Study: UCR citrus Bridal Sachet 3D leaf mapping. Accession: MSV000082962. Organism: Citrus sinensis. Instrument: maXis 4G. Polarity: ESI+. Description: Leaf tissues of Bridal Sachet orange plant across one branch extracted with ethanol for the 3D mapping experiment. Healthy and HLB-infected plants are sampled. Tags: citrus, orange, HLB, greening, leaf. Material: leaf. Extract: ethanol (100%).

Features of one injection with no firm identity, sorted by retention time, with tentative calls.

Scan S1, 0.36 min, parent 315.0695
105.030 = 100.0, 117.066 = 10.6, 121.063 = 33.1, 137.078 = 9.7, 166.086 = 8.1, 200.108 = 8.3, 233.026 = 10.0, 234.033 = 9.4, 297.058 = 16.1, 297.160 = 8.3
Ion formula probably C14H11N4O5+. This scan alone may not settle the call.
Peak formulas, by exact mass: 105.030 C2H5N2O3+ | 297.058 C14H9N4O4+ (loss of H2O)

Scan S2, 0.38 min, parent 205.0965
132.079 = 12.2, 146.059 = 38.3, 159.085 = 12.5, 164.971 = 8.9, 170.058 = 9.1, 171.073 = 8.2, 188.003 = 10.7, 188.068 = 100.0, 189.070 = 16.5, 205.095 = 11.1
C11H13N2O2+; most likely C11H12N2O2 as [M+H]+. No structure assigned.
Peak formulas, by exact mass: 146.059 C9H8NO+ (loss of C2H5NO) | 170.058 C11H8NO+ (loss of H2O + NH3) | 188.068 C11H10NO2+ (loss of NH3) | 205.095 C11H13N2O2+ precursor
Ranked candidates for C11H12N2O2 [M+H]+: Tryptophan, NC(Cc1c[nH]c2ccccc12)C(=O)O (26%) | 2-(1H-indol-3-ylmethylamino)acetic acid, O=C(O)CNCc1c[nH]c2ccccc12 (4%) | not listed (70%)

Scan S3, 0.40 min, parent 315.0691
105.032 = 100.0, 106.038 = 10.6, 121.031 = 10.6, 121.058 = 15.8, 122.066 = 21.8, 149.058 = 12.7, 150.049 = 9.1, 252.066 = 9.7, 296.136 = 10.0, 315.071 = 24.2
Ion formula probably C13H15O9+. This ion alone may not settle the call.
Peak formulas, by exact mass: 105.032 C7H5O+ | 149.058 C9H9O2+ | 315.071 C13H15O9+ precursor

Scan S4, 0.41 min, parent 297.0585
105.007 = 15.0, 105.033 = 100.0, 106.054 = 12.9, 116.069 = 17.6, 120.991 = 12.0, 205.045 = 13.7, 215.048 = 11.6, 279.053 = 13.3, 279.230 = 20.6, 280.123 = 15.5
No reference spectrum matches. Formula: undetermined. Fragments with one fitting formula: 116.069 C5H10NO2+.

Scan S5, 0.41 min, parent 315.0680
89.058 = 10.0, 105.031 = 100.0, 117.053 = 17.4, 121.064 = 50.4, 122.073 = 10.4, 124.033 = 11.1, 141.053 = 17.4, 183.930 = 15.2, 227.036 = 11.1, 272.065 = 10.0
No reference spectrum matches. Formula: undetermined. Fragments with one fitting formula: 117.053 C5H9O3+.

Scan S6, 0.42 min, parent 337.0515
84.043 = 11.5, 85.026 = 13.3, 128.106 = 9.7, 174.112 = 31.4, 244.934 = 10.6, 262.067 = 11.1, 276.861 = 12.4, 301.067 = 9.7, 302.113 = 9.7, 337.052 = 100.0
The ion is C13H14NaO9+. This ion alone may not settle the call.

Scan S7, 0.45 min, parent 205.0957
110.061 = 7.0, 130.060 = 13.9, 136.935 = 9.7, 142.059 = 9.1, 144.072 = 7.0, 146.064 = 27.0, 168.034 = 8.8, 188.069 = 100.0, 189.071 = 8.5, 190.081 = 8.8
Tentatively Tryptophan, NC(Cc1c[nH]c2ccccc12)C(=O)O or a related isomer (C11H12N2O2, [M+H]+).
Peak formulas, by exact mass: 110.061 C6H8NO+ (loss of C5H5NO) | 188.069 C11H10NO2+ (loss of NH3)
Ranked candidates for C11H12N2O2 [M+H]+: Tryptophan, NC(Cc1c[nH]c2ccccc12)C(=O)O (34%) | not listed (66%)

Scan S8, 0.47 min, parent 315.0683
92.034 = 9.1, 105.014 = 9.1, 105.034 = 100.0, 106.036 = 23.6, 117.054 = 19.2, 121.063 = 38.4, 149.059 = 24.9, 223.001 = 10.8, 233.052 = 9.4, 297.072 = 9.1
Ion formula probably C17H15O4S+.
Peak formulas, by exact mass: 105.034 C7H5O+ | 117.054 C5H9O3+ | 121.063 C8H9O+ | 149.059 C9H9O2+
Ranked candidates for C17H14O4S [M+H]+: methyl 4-[(2-oxo-2-phenylacetyl)sulfanylmethyl]benzoate, COC(=O)c1ccc(CSC(=O)C(=O)c2ccccc2)cc1 (15%) | not listed (85%)

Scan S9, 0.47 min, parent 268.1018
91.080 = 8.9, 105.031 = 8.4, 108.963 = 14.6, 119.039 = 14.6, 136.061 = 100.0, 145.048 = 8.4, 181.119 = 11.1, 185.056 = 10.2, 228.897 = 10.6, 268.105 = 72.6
C10H14N5O4+; most likely C10H13N5O4 as [M+H]+. No structure assigned. Likely class: Purine nucleosides. This scan alone may not settle the call.
Peak formulas, by exact mass: 136.061 C5H6N5+ | 145.048 C6H9O4+ | 185.056 C7H9N2O4+ (loss of C3H5N3) | 268.105 C10H14N5O4+ precursor
Ranked candidates for C10H13N5O4 [M+H]+: Adenosine, Nc1ncnc2c1ncn2C1OC(CO)C(O)C1O (17%) | 2-(6-aminopurin-9-yl)-5-methoxyoxolane-3,4-diol, COC1OC(n2cnc3c(N)ncnc32)C(O)C1O (8%) | not listed (75%)

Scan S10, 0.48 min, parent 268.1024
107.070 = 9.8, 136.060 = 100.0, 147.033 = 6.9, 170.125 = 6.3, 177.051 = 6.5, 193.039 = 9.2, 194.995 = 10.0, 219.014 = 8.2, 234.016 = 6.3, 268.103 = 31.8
C10H14N5O4+; most likely C10H13N5O4 as [M+H]+. No structure assigned. Likely class: Purine nucleosides. This scan alone may not settle the call.
Peak formulas, by exact mass: 107.070 C4H11O3+ | 268.103 C10H14N5O4+ precursor
Ranked candidates for C10H13N5O4 [M+H]+: Adenosine, Nc1ncnc2c1ncn2C1OC(CO)C(O)C1O (17%) | not listed (83%)

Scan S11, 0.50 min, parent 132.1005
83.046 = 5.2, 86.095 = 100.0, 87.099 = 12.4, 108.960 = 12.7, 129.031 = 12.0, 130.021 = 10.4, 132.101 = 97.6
C6H14NO2+; most likely C6H13NO2 as [M+H]+. No structure assigned. Likely class: Carboxylic acids and derivatives. This scan alone may not settle the call.
Peak formulas, by exact mass: 86.095 C5H12N+ (loss of CH2O2) | 132.101 C6H14NO2+ precursor
Ranked candidates for C6H13NO2 [M+H]+: Leucine, CC(C)CC(N)C(=O)O (28%) | not listed (72%)

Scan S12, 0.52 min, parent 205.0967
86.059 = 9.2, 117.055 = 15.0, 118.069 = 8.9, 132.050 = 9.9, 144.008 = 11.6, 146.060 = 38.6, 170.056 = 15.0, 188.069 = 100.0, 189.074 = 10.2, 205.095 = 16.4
Likely Tryptophan, NC(Cc1c[nH]c2ccccc12)C(=O)O (C11H12N2O2, [M+H]+). Likely class: Indoles and derivatives. This scan alone may not settle the call.
Peak formulas, by exact mass: 86.059 C4H8NO+ | 146.060 C9H8NO+ (loss of C2H5NO) | 188.069 C11H10NO2+ (loss of NH3) | 205.095 C11H13N2O2+ precursor
Ranked candidates for C11H12N2O2 [M+H]+: Tryptophan, NC(Cc1c[nH]c2ccccc12)C(=O)O (87%) | not listed (13%)

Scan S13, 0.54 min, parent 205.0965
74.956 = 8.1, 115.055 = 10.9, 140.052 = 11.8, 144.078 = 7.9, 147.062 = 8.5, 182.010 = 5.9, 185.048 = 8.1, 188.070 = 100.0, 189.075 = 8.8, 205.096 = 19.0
C11H13N2O2+; most likely C11H12N2O2 as [M+H]+. No structure assigned.
Peak formulas, by exact mass: 115.055 C9H7+ (loss of C2H6N2O2) | 188.070 C11H10NO2+ (loss of NH3) | 205.096 C11H13N2O2+ precursor

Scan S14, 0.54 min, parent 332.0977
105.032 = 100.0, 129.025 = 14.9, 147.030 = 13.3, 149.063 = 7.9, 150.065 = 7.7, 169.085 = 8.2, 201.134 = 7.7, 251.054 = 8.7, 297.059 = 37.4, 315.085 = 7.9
C13H18NO9+; most likely C13H14O9 as [M+NH4]+. No structure assigned. This scan alone may not settle the call.
Peak formulas, by exact mass: 105.032 C7H5O+ | 169.085 C9H13O3+ | 251.054 C12H11O6+ (loss of CH7NO3) | 297.059 C13H13O8+ (loss of H2O + NH3)
Ranked candidates for C13H14O9 [M+NH4]+: 2-benzoyloxy-3,4,5-trihydroxyhexanedioic acid, O=C(OC(C(=O)O)C(O)C(O)C(O)C(=O)O)c1ccccc1 (45%) | O=C(OC(C(O)C(=O)O)C(O)C(O)C(=O)O)c1ccccc1 (in silico) (4%) | not listed (51%)

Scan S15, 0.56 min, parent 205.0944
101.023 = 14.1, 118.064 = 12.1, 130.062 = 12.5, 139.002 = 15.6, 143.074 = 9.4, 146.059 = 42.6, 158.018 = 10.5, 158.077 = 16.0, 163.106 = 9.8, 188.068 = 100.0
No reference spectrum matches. Formula: undetermined. Neutral losses: NH3 to 188.068, C2H5NO2 to 130.062.

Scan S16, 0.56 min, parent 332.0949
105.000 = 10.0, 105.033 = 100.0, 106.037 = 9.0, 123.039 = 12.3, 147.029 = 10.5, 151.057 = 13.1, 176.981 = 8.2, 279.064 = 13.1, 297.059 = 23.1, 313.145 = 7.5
C13H18NO9+; most likely C13H14O9 as [M+NH4]+. No structure assigned. This scan alone may not settle the call.
Peak formulas, by exact mass: 105.033 C7H5O+ | 147.029 C5H7O5+ | 297.059 C13H13O8+ (loss of H2O + NH3)
Ranked candidates for C13H14O9 [M+NH4]+: 2-benzoyloxy-3,4,5-trihydroxyhexanedioic acid, O=C(OC(C(=O)O)C(O)C(O)C(O)C(=O)O)c1ccccc1 (45%) | O=C(OC(C(O)C(=O)O)C(O)C(O)C(=O)O)c1ccccc1 (in silico) (4%) | not listed (51%)

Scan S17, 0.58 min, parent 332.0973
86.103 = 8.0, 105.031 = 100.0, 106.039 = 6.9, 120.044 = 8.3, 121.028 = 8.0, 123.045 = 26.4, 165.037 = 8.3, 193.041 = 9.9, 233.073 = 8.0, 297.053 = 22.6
The ion is C13H18NO9+. This scan alone may not settle the call. Some main peaks are unassigned, so the spectrum may be mixed.

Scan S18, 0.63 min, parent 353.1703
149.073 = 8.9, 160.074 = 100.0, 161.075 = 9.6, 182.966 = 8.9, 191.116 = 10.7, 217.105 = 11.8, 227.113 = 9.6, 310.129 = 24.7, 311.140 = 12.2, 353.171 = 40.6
Ion formula probably C17H25N2O6+. This scan alone may not settle the call.
Peak formulas, by exact mass: 160.074 C10H10NO+ | 191.116 C11H15N2O+ | 217.105 C10H17O5+ | 310.129 C15H20NO6+ (loss of C2H5N) | 353.171 C17H25N2O6+ precursor
Ranked candidates for C17H24N2O6 [M+H]+: CNCCc1c[nH]c2ccc(OC3OC(CO)C(O)C(O)C3O)cc12 (12%) | not listed (88%)

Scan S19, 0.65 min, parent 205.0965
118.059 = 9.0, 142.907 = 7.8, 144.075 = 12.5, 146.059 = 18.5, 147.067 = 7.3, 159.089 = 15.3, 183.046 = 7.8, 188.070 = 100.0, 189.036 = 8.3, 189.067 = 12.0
Likely Tryptophan, NC(Cc1c[nH]c2ccccc12)C(=O)O (C11H12N2O2, [M+H]+). Likely class: Indoles and derivatives.
Peak formulas, by exact mass: 146.059 C9H8NO+ (loss of C2H5NO) | 188.070 C11H10NO2+ (loss of NH3) | 189.067 C10H9N2O2+ (loss of CH4)
Ranked candidates for C11H12N2O2 [M+H]+: Tryptophan, NC(Cc1c[nH]c2ccccc12)C(=O)O (89%) | not listed (11%)

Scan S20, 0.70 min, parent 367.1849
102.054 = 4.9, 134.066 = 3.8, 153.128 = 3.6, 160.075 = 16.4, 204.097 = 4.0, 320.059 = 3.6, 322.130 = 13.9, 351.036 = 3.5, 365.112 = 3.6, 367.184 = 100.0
The ion is C18H27N2O6+. This scan alone may not settle the call.

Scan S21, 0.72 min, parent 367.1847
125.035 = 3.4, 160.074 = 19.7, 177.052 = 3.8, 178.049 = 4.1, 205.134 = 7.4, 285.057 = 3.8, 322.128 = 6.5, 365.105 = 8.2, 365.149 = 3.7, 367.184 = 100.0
The ion is C18H27N2O6+. This scan alone may not settle the call.

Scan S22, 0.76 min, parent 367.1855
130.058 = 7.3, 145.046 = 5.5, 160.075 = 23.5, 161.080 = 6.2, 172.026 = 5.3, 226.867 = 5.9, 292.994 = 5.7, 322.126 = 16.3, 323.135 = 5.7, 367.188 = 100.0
C18H27N2O6+; most likely C18H26N2O6 as [M+H]+. No structure assigned. This scan alone may not settle the call.
Peak formulas, by exact mass: 160.075 C10H10NO+ | 322.126 C16H20NO6+ (loss of C2H7N) | 367.188 C18H27N2O6+ precursor
Ranked candidates for C18H26N2O6 [M+H]+: CN(C)CCc1c[nH]c2ccc(OC3OC(CO)C(O)C(O)C3O)cc12 (48%) | CN(C)CCc1c[nH]c2cc(OC3OC(CO)C(O)C(O)C3O)ccc12 (17%) | not listed (35%)

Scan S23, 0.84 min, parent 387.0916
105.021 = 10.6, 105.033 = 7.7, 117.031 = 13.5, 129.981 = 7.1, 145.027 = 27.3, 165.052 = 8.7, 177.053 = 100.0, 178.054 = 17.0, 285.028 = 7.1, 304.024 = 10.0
C16H19O11+; most likely C16H18O11 as [M+H]+. No structure assigned. This scan alone may not settle the call.
Peak formulas, by exact mass: 105.033 C7H5O+ | 145.027 C9H5O2+ | 177.053 C10H9O3+

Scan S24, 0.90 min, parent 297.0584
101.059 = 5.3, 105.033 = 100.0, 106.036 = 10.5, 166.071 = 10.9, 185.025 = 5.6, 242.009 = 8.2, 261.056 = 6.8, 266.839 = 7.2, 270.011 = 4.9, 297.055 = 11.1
C13H13O8+; most likely C13H12O8 as [M+H]+. No structure assigned. This scan alone may not settle the call.
Peak formulas, by exact mass: 101.059 C5H9O2+ | 105.033 C7H5O+
Ranked candidates for C13H12O8 [M+H]+: 2-(2-benzoyloxy-2-oxoethyl)-2-hydroxybutanedioic acid, O=C(O)CC(O)(CC(=O)OC(=O)c1ccccc1)C(=O)O (8%) | 2-benzoyloxypropane-1,2,3-tricarboxylic acid, O=C(O)CC(CC(=O)O)(OC(=O)c1ccccc1)C(=O)O (5%) | not listed (87%)

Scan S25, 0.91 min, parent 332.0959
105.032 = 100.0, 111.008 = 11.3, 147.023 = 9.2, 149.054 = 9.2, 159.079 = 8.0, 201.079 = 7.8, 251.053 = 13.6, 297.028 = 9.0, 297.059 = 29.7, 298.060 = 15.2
C13H18NO9+; most likely C13H14O9 as [M+NH4]+. No structure assigned. This scan alone may not settle the call.
Peak formulas, by exact mass: 105.032 C7H5O+ | 111.008 C5H3O3+ | 159.079 C11H11O+ | 251.053 C12H11O6+ (loss of CH7NO3) | 297.059 C13H13O8+ (loss of H2O + NH3)
Ranked candidates for C13H14O9 [M+NH4]+: 2-benzoyloxy-3,4,5-trihydroxyhexanedioic acid, O=C(OC(C(=O)O)C(O)C(O)C(O)C(=O)O)c1ccccc1 (45%) | O=C(OC(C(O)C(=O)O)C(O)C(O)C(=O)O)c1ccccc1 (in silico) (4%) | not listed (51%)

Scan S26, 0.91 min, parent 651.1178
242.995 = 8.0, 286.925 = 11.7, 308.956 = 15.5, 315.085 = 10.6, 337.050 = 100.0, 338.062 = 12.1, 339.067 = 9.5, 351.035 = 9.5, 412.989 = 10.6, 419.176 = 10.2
Ion formula probably C26H28NaO18+. This scan alone may not settle the call.
Peak formulas, by exact mass: 242.995 C3H8NaO11+ | 351.035 C15H11O10+

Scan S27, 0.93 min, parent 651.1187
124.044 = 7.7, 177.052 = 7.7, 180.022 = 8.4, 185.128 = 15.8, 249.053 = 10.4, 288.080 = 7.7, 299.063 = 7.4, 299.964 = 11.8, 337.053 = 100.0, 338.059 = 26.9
Ion formula probably C26H28NaO18+. This scan alone may not settle the call.
Peak formulas, by exact mass: 177.052 C8H10NaO3+

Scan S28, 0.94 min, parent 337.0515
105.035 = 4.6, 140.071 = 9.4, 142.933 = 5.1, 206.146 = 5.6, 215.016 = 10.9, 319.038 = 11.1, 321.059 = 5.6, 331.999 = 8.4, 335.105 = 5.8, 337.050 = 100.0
The ion is C13H14NaO9+. This ion alone may not settle the call.

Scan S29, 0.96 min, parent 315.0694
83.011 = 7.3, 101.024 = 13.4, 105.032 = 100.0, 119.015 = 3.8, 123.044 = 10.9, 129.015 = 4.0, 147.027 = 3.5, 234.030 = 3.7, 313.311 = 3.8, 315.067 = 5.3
[M+H]+ of C13H14O9; best candidate, uncertain: 2-benzoyloxy-3,4,5-trihydroxyhexanedioic acid, O=C(OC(C(=O)O)C(O)C(O)C(O)C(=O)O)c1ccccc1.
Peak formulas, by exact mass: 83.011 C4H3O2+ | 101.024 C4H5O3+ | 105.032 C7H5O+ | 123.044 C7H7O2+ | 315.067 C13H15O9+ precursor
Ranked candidates for C13H14O9 [M+H]+: 2-benzoyloxy-3,4,5-trihydroxyhexanedioic acid, O=C(OC(C(=O)O)C(O)C(O)C(O)C(=O)O)c1ccccc1 (62%) | not listed (38%)

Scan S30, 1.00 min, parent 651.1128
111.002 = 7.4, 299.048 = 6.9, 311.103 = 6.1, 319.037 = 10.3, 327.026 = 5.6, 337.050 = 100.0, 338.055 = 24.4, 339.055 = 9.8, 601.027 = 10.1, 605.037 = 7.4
Ion formula probably C26H28NaO18+. This scan alone may not settle the call.
